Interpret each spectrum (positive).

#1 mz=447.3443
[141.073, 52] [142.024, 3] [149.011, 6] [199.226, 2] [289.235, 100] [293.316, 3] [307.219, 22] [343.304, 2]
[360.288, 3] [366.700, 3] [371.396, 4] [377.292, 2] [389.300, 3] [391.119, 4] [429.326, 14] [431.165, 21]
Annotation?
Tentative composition C28H47O4+. Observed at 63.0 min.

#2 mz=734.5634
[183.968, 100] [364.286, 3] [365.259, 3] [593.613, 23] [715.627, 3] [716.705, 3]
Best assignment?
Tentative composition C40H81NO8P+. This scan alone may not settle the call. Much of the strong signal is not assigned to this ion. Observed at 63.0 min.

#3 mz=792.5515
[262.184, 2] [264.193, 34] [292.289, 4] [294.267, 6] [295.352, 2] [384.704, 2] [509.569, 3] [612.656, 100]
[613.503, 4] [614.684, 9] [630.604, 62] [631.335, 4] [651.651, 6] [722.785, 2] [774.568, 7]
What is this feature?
The ion is C45H79NO8P+. This scan alone may not settle the call. Much of the strong signal is not assigned to this ion. Observed at 63.1 min.

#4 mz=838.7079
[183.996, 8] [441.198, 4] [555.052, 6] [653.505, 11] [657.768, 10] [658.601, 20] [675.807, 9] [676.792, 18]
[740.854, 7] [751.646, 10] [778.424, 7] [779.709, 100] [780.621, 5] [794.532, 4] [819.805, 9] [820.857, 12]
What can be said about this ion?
Likely the lipid HexCer 44:2;O2 (C50H95NO8, [M+H]+). This scan alone may not settle the call. Confidence 0.76. Observed at 63.2 min.
Annotated peaks: 658.601 = C47H78O+•; 779.709 = C49H95O6+ loss of CHNO2

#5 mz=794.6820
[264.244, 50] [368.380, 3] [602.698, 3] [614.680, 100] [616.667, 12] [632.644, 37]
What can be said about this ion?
Tentative composition C48H92NO7+. Observed at 63.3 min.

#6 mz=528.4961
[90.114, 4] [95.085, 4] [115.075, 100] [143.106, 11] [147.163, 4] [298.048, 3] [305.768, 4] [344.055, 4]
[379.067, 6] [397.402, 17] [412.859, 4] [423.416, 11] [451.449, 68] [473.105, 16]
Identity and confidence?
Tentative composition C32H66NO4+. Confidence 0.77. Observed at 63.3 min.
Annotated peaks: 95.085 = C7H11+; 115.075 = C6H11O2+; 143.106 = C8H15O2+; 397.402 = C26H53O2+ loss of C6H13NO2; 451.449 = C30H59O2+ loss of C2H7NO2

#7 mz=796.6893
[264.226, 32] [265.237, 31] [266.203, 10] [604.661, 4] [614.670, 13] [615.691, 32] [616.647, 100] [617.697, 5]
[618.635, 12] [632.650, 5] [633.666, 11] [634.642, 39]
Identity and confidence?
Tentative composition C48H92NO7+. The selected precursor is its M+2 isotope peak. Observed at 63.3 min.

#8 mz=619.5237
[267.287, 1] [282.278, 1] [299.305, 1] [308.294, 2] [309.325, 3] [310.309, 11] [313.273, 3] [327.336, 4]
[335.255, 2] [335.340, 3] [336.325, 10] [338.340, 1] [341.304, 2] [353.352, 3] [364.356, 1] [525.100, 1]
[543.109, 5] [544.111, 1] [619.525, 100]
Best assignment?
Tentative composition C37H72NaO5+. This scan alone may not settle the call. Observed at 63.4 min.

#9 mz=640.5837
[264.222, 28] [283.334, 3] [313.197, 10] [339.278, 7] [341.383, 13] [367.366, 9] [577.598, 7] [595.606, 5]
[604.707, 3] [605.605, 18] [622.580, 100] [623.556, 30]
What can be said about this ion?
Tentative composition C39H78NO5+. Observed at 63.4 min.

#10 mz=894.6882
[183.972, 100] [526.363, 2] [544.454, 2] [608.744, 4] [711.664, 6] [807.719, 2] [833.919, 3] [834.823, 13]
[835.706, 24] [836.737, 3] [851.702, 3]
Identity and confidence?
Tentative composition C52H97NO8P+. This scan alone may not settle the call. Much of the strong signal is not assigned to this ion. Observed at 63.4 min.

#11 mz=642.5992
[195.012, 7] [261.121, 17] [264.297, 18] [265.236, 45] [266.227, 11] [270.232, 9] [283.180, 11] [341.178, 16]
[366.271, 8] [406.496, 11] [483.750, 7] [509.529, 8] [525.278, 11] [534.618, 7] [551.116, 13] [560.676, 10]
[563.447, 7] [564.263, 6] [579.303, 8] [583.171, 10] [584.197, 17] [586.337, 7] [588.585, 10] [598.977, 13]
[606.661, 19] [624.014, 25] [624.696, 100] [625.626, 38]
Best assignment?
Tentative composition C39H80NO5+. This scan alone may not settle the call. Observed at 63.4 min.

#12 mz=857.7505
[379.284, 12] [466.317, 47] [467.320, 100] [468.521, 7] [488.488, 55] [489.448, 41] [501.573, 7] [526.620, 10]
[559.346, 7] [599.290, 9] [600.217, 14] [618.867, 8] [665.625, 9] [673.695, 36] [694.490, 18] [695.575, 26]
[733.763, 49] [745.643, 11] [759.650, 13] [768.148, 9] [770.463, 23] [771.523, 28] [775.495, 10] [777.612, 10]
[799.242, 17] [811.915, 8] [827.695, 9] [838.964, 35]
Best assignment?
Tentative composition C50H101N2O8+. This scan alone may not settle the call. Observed at 63.5 min.

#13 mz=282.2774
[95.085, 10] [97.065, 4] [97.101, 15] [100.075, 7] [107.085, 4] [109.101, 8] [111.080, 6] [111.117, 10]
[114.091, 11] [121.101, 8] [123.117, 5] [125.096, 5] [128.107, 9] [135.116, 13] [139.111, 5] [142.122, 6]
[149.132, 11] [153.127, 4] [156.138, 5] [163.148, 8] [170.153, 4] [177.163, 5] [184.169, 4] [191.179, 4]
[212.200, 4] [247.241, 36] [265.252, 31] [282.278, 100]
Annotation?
Tentatively the lipid FA 18:1 amide (C18H35NO, [M+H]+). Confidence 0.53. Observed at 63.6 min.
Annotated peaks: 95.085 = C7H11+ loss of C11H25NO; 97.065 = C6H9O+ loss of C12H27N; 97.101 = C7H13+ loss of C11H23NO; 100.075 = C5H10NO+ loss of C13H26; 107.085 = C8H11+ loss of C10H25NO; 109.101 = C8H13+ loss of C10H23NO; 111.080 = C7H11O+ loss of C11H25N; 111.117 = C8H15+ loss of C10H21NO; 114.091 = C6H12NO+ loss of C12H24; 121.101 = C9H13+ loss of C9H23NO; 123.117 = C9H15+ loss of C9H21NO; 125.096 = C8H13O+ loss of C10H23N; 128.107 = C7H14NO+ loss of C11H22; 135.116 = C10H15+ loss of C8H21NO; 139.111 = C9H15O+ loss of C9H21N; 142.122 = C8H16NO+ loss of C10H20; 149.132 = C11H17+ loss of C7H19NO; 153.127 = C10H17O+ loss of C8H19N; 156.138 = C9H18NO+ loss of C9H18; 170.153 = C10H20NO+ loss of C8H16; 184.169 = C11H22NO+ loss of C7H14; 212.200 = C13H26NO+ loss of C5H10; 247.241 = C18H31+ loss of H2O + NH3; 265.252 = C18H33O+ loss of NH3; 282.278 = C18H36NO+ precursor

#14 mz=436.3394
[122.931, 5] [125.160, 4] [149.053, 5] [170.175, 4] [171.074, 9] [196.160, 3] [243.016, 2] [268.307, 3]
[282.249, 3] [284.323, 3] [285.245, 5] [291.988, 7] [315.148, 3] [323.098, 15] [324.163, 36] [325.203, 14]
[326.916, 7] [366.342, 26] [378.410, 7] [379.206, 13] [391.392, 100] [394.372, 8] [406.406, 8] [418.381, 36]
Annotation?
Tentative composition C26H46NO4+. Observed at 63.7 min.

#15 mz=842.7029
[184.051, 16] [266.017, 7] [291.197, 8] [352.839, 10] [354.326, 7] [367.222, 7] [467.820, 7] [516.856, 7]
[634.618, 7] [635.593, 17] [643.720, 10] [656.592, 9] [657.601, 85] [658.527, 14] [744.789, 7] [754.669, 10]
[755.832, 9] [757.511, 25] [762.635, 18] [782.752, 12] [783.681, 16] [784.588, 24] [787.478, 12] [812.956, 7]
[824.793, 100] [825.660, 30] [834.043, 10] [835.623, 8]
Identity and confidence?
Tentative composition C49H96NO9+. Another ion of the same compound would help confirm this. Observed at 63.7 min.

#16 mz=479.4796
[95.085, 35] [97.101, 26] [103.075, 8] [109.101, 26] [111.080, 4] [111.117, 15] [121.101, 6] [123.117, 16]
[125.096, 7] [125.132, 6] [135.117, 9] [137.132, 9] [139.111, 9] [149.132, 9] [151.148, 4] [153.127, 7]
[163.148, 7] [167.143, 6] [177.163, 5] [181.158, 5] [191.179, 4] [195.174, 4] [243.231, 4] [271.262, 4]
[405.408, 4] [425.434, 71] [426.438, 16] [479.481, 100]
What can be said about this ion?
Tentative composition C32H63O2+. Confidence 0.58. Observed at 63.7 min.
Annotated peaks: 95.085 = C7H11+; 97.101 = C7H13+; 103.075 = C5H11O2+; 109.101 = C8H13+; 111.080 = C7H11O+; 111.117 = C8H15+; 121.101 = C9H13+; 123.117 = C9H15+; 125.096 = C8H13O+; 125.132 = C9H17+; 135.117 = C10H15+; 137.132 = C10H17+; 139.111 = C9H15O+; 149.132 = C11H17+; 151.148 = C11H19+; 153.127 = C10H17O+; 163.148 = C12H19+; 167.143 = C11H19O+; 177.163 = C13H21+; 181.158 = C12H21O+; 191.179 = C14H23+; 195.174 = C13H23O+; 243.231 = C15H31O2+; 271.262 = C17H35O2+; 405.408 = C28H53O+ loss of C4H10O; 425.434 = C28H57O2+ loss of C4H6; 479.481 = C32H63O2+ precursor

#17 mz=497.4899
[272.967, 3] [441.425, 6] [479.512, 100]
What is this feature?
Tentative composition C32H65O3+. This scan alone may not settle the call. Much of the strong signal is not assigned to this ion. Observed at 63.7 min.

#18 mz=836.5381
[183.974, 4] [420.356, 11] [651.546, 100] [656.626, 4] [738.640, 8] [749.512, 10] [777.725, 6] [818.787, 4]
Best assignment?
The ion is C46H79NO10P+. Likely class: Glycerophospholipids. This scan alone may not settle the call. Confidence 0.97. Observed at 63.7 min.
Annotated peaks: 651.546 = C40H76O4P+ loss of C6H3NO6

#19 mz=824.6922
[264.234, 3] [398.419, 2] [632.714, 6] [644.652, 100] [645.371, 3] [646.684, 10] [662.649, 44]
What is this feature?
The ion is C49H94NO8+. This scan alone may not settle the call. Observed at 63.8 min.

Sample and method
Organism or sample type: Mus musculus
Instrument: LTQ Orbitrap Velos
Sample metadata: method: LC-MS/MS lipidomics, positive mode, C18 150 mm; treatment: mock (PBS); time: 4 days; material: brain cortex; extract: MPLEx chloroform/methanol, lipid phase; strain: C57BL/6J
Project: Mouse cortex lipidome response to West Nile Virus
Repository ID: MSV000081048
